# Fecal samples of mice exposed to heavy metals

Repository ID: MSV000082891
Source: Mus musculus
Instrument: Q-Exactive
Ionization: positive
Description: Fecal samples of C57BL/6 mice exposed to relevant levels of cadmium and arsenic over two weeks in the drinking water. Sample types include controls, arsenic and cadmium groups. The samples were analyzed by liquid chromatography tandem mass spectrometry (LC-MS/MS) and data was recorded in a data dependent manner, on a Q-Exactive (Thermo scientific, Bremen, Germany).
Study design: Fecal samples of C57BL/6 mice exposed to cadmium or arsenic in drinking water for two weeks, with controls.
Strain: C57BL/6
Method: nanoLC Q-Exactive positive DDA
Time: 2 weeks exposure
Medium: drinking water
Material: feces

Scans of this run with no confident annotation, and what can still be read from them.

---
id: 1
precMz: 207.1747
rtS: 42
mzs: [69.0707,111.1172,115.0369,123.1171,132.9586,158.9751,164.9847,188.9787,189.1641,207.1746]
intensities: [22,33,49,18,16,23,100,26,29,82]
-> C14H23O+; most likely C14H22O as [M+H]+. No structure assigned.

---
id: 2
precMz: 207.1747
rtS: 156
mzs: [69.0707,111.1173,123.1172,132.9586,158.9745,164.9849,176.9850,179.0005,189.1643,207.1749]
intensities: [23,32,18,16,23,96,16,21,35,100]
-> C14H23O+; most likely C14H22O as [M+H]+. No structure assigned.

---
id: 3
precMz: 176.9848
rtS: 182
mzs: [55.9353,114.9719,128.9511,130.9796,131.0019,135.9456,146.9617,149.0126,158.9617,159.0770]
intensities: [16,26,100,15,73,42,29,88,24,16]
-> Likely inorganic or metal-containing ion. Estimated probability 0.80.

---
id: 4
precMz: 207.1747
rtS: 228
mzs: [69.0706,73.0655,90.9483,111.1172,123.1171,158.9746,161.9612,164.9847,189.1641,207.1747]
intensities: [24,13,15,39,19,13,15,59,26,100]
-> C14H23O+; most likely C14H22O as [M+H]+. No structure assigned.

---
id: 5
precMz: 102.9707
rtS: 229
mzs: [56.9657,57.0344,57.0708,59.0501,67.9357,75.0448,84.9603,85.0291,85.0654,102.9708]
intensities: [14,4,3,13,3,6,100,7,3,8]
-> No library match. No formula scored well. Neutral losses: H2O to 84.9603, CH2O2 to 56.9657.

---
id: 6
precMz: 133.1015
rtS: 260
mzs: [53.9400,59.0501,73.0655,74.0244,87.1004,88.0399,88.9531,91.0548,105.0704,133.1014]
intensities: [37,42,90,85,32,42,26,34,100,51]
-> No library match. No formula scored well. Neutral losses: C2H4 to 105.0704, C3H6 to 91.0548. Small ions: 105.0704 C8H9+, 91.0548 C7H7+. Often a marker: 91.0548 (benzyl or tropylium); isomers are possible.

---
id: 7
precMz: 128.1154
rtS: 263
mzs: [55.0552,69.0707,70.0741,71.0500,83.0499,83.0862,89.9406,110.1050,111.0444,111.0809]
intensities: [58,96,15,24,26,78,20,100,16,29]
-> C8H15O+; most likely C8H14O as [M+H]+. No structure assigned. What was isolated is the M+1 isotope of that ion. Estimated probability 0.80.

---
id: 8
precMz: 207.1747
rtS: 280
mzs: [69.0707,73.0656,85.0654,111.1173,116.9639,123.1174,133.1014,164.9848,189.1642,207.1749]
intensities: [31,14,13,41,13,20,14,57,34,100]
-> C14H23O+; most likely C14H22O as [M+H]+. No structure assigned. Estimated probability 0.75.
Structure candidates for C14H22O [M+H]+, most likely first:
- 0.25 CC(=O)C(C)=CC1C(C)=CCCC1(C)C
- 0.06 1-(2,6,6-Trimethyl-2-cyclohexen-1-yl)-1-penten-3-one, CCC(=O)C=CC1C(C)=CCCC1(C)C
- 0.69 something else
Annotated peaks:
- 69.0707 C5H9+
- 73.0656 C4H9O+
- 85.0654 C5H9O+
- 111.1173 C8H15+
- 123.1174 C9H15+
- 133.1014 C10H13+
- 189.1642 C14H21+
- 207.1749 C14H23O+ (precursor)

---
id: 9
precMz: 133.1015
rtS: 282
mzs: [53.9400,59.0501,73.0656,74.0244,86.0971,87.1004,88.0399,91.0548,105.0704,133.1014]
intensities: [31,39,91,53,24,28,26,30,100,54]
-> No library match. No formula scored well. Neutral losses: C2H4 to 105.0704, C3H6 to 91.0548. Small ions: 105.0704 C8H9+, 91.0548 C7H7+. Often a marker: 91.0548 (benzyl or tropylium); isomers are possible.

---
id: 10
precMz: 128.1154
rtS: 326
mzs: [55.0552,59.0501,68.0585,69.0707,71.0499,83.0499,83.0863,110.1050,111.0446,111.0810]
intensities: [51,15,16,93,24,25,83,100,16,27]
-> C8H15O+; most likely C8H14O as [M+H]+. No structure assigned. What was isolated is the M+1 isotope of that ion. Estimated probability 0.82.

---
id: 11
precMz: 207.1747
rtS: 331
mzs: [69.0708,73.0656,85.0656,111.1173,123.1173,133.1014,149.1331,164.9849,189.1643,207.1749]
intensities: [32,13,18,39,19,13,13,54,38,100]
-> C14H23O+; most likely C14H22O as [M+H]+. No structure assigned. Estimated probability 0.75.
Structure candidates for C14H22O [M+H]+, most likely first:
- 0.25 CC(=O)C(C)=CC1C(C)=CCCC1(C)C
- 0.06 1-(2,6,6-Trimethyl-2-cyclohexen-1-yl)-1-penten-3-one, CCC(=O)C=CC1C(C)=CCCC1(C)C
- 0.69 something else
Annotated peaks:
- 69.0708 C5H9+
- 73.0656 C4H9O+
- 85.0656 C5H9O+
- 111.1173 C8H15+
- 123.1173 C9H15+
- 133.1014 C10H13+
- 149.1331 C11H17+
- 189.1643 C14H21+
- 207.1749 C14H23O+ (precursor)

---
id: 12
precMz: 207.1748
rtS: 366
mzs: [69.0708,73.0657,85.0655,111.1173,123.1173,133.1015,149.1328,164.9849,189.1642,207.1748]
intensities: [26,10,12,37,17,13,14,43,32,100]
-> C14H23O+; most likely C14H22O as [M+H]+. No structure assigned. Estimated probability 0.75.
Structure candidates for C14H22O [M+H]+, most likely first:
- 0.25 CC(=O)C(C)=CC1C(C)=CCCC1(C)C
- 0.06 1-(2,6,6-Trimethyl-2-cyclohexen-1-yl)-1-penten-3-one, CCC(=O)C=CC1C(C)=CCCC1(C)C
- 0.69 something else
Annotated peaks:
- 69.0708 C5H9+
- 73.0657 C4H9O+
- 85.0655 C5H9O+
- 111.1173 C8H15+
- 123.1173 C9H15+
- 133.1015 C10H13+
- 149.1328 C11H17+
- 189.1642 C14H21+
- 207.1748 C14H23O+ (precursor)

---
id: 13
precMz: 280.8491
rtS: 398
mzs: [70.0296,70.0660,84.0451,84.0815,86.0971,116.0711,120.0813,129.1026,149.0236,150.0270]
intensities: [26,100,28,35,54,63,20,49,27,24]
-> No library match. No formula scored well. Small ions: 70.0660 C4H8N+, 70.0296 C3H4NO+. Often a marker: 70.0660 (proline immonium); isomers are possible.

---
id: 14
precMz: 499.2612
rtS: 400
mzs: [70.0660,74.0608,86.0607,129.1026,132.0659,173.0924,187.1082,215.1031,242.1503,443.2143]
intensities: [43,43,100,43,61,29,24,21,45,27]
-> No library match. Candidate ion formulas, none certain: C19H39N4O11+ 0.20. Small ions: 173.0924 C7H13N2O3+, 132.0659 C5H10NO3+, 86.0607 C4H8NO+, 74.0608 C3H8NO+, 70.0660 C4H8N+. Often a marker: 70.0660 (proline immonium); isomers are possible.

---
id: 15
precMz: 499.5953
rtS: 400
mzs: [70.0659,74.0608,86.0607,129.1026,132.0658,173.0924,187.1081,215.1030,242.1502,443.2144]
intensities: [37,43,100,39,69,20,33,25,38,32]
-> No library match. No formula scored well. Small ions: 173.0924 C7H13N2O3+, 132.0658 C5H10NO3+, 86.0607 C4H8NO+, 74.0608 C3H8NO+, 70.0659 C4H8N+. Often a marker: 70.0659 (proline immonium); isomers are possible.

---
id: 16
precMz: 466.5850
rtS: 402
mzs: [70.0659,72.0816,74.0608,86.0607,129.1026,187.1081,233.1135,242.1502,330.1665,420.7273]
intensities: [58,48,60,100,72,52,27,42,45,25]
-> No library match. No formula scored well. Small ions: 86.0607 C4H8NO+, 74.0608 C3H8NO+, 72.0816 C4H10N+, 70.0659 C4H8N+. Often a marker: 70.0659 (proline immonium); isomers are possible.

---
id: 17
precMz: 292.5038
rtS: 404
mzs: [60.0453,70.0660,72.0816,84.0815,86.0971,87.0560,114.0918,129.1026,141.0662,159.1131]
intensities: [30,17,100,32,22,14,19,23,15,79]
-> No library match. No formula scored well. Small ions: 87.0560 C3H7N2O+, 86.0971 C5H12N+, 84.0815 C5H10N+, 72.0816 C4H10N+, 70.0660 C4H8N+, 60.0453 C2H6NO+. Often a marker: 86.0971 (leucine or isoleucine immonium), 84.0815 (lysine or pipecolate immonium), 70.0660 (proline immonium); isomers are possible.

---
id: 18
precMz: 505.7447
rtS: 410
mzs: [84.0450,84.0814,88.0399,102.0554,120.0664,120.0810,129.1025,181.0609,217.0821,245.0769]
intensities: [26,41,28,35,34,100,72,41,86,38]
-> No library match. No formula scored well. Small ions: 120.0810 C8H10N+, 120.0664 C4H10NO3+, 102.0554 C4H8NO2+, 88.0399 C3H6NO2+, 84.0814 C5H10N+, 84.0450 C4H6NO+. Often a marker: 120.0810 (phenylalanine immonium), 84.0814 (lysine or pipecolate immonium), 84.0450 (glutamate or glutamine fragment); isomers are possible.

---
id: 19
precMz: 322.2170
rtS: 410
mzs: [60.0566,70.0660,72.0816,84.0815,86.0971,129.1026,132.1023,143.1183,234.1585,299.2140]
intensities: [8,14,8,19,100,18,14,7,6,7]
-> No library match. Candidate ion formulas, none certain: C22H28NO+ 0.85. If right, neutral C22H27NO, [M+H]+. Under C22H28NO+: assigned ions: 86.0971 C5H12N+, 84.0815 C5H10N+, 72.0816 C4H10N+, 70.0660 C4H8N+.

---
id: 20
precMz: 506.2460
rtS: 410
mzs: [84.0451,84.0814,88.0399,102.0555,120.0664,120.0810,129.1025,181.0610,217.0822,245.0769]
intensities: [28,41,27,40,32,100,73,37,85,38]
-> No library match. No formula scored well. Small ions: 120.0810 C8H10N+, 120.0664 C4H10NO3+, 102.0555 C4H8NO2+, 88.0399 C3H6NO2+, 84.0814 C5H10N+, 84.0451 C4H6NO+. Often a marker: 120.0810 (phenylalanine immonium), 84.0814 (lysine or pipecolate immonium), 84.0451 (glutamate or glutamine fragment); isomers are possible.

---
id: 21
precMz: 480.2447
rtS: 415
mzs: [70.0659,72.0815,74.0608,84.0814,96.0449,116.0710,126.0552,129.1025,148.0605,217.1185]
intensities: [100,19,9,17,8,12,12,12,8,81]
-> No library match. No formula scored well. Small ions: 116.0710 C5H10NO2+, 96.0449 C5H6NO+, 84.0814 C5H10N+, 74.0608 C3H8NO+, 72.0815 C4H10N+, 70.0659 C4H8N+. Often a marker: 84.0814 (lysine or pipecolate immonium), 70.0659 (proline immonium); isomers are possible.

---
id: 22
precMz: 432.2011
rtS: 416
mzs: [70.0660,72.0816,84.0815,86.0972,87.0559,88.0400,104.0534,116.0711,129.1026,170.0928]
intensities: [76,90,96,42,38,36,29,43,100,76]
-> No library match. No formula scored well. Small ions: 170.0928 C7H12N3O2+, 116.0711 C5H10NO2+, 88.0400 C3H6NO2+, 87.0559 C3H7N2O+, 86.0972 C5H12N+, 84.0815 C5H10N+, 72.0816 C4H10N+, 70.0660 C4H8N+. Often a marker: 86.0972 (leucine or isoleucine immonium), 84.0815 (lysine or pipecolate immonium), 70.0660 (proline immonium); isomers are possible.

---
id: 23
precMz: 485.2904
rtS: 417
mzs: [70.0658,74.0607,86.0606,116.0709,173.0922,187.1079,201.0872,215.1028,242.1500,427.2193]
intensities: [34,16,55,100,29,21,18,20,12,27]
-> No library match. No formula scored well. Small ions: 173.0922 C7H13N2O3+, 116.0709 C5H10NO2+, 86.0606 C4H8NO+, 74.0607 C3H8NO+, 70.0658 C4H8N+. Often a marker: 70.0658 (proline immonium); isomers are possible.

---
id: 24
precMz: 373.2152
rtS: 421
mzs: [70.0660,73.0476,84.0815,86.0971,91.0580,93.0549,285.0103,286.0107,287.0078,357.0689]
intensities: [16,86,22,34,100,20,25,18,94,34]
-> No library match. No formula scored well. Small ions: 93.0549 C3H9O3+, 86.0971 C5H12N+, 84.0815 C5H10N+, 70.0660 C4H8N+. Often a marker: 86.0971 (leucine or isoleucine immonium), 84.0815 (lysine or pipecolate immonium), 70.0660 (proline immonium); isomers are possible.

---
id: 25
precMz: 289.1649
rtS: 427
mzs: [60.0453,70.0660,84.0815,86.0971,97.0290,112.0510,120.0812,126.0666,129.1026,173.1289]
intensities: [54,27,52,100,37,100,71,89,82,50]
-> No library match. No formula scored well. Small ions: 126.0666 C5H8N3O+, 120.0812 C8H10N+, 112.0510 C4H6N3O+, 97.0290 C5H5O2+, 86.0971 C5H12N+, 84.0815 C5H10N+, 70.0660 C4H8N+, 60.0453 C2H6NO+. Often a marker: 120.0812 (phenylalanine immonium), 86.0971 (leucine or isoleucine immonium), 84.0815 (lysine or pipecolate immonium); isomers are possible.

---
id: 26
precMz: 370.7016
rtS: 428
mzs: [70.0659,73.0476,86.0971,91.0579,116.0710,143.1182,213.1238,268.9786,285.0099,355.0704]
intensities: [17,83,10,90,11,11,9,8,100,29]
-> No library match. No formula scored well. Small ions: 116.0710 C5H10NO2+, 86.0971 C5H12N+, 70.0659 C4H8N+. Often a marker: 70.0659 (proline immonium); isomers are possible.

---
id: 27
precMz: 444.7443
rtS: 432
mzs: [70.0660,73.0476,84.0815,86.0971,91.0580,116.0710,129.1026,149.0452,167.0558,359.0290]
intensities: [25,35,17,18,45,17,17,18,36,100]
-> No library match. No formula scored well. Small ions: 116.0710 C5H10NO2+, 86.0971 C5H12N+, 84.0815 C5H10N+, 70.0660 C4H8N+. Often a marker: 86.0971 (leucine or isoleucine immonium), 84.0815 (lysine or pipecolate immonium), 70.0660 (proline immonium); isomers are possible.

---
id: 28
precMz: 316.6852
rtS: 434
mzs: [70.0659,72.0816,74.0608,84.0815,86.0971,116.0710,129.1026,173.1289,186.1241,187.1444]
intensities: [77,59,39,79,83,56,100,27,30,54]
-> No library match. No formula scored well. Small ions: 116.0710 C5H10NO2+, 86.0971 C5H12N+, 84.0815 C5H10N+, 74.0608 C3H8NO+, 72.0816 C4H10N+, 70.0659 C4H8N+. Often a marker: 86.0971 (leucine or isoleucine immonium), 84.0815 (lysine or pipecolate immonium), 70.0659 (proline immonium); isomers are possible.

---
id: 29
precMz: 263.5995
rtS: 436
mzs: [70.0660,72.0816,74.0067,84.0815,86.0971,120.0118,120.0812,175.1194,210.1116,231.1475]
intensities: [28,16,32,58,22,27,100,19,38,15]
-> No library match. No formula scored well.

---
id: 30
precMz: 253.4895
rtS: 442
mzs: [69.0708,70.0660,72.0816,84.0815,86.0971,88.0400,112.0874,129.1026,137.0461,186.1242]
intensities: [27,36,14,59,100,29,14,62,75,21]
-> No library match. No formula scored well.

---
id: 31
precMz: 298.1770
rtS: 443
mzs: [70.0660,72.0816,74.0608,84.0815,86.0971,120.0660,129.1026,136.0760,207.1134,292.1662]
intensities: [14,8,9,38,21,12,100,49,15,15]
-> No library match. Candidate ion formulas, none certain: C14H24N3O4+ 0.61. If right, neutral C14H23N3O4, [M+H]+. Under C14H24N3O4+: peaks explained: 207.1134 C11H15N2O2+, 136.0760 C8H10NO+, 129.1026 C6H13N2O+, 120.0660 C4H10NO3+, 86.0971 C5H12N+, 84.0815 C5H10N+, 74.0608 C3H8NO+, 72.0816 C4H10N+, 70.0660 C4H8N+. Neutral losses: C3H9NO2 to 207.1134.

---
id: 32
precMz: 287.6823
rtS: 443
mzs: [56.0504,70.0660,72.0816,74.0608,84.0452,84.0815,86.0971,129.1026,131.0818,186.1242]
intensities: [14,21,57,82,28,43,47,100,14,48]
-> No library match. No formula scored well. Small ions: 86.0971 C5H12N+, 84.0815 C5H10N+, 84.0452 C4H6NO+, 74.0608 C3H8NO+, 72.0816 C4H10N+, 70.0660 C4H8N+, 56.0504 C3H6N+. Often a marker: 86.0971 (leucine or isoleucine immonium), 84.0815 (lysine or pipecolate immonium), 84.0452 (glutamate or glutamine fragment); isomers are possible.

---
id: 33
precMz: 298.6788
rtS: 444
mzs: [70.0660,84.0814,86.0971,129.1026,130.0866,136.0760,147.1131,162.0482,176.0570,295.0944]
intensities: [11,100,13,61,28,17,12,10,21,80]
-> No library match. No formula scored well. Small ions: 86.0971 C5H12N+, 84.0814 C5H10N+, 70.0660 C4H8N+. Often a marker: 84.0814 (lysine or pipecolate immonium); isomers are possible.

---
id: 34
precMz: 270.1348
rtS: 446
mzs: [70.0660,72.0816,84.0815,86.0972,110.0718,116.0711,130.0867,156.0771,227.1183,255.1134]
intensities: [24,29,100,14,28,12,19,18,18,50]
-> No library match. No formula scored well. Small ions: 116.0711 C5H10NO2+, 110.0718 C5H8N3+, 86.0972 C5H12N+, 84.0815 C5H10N+, 72.0816 C4H10N+, 70.0660 C4H8N+. Often a marker: 110.0718 (histidine immonium), 84.0815 (lysine or pipecolate immonium), 70.0660 (proline immonium); isomers are possible.
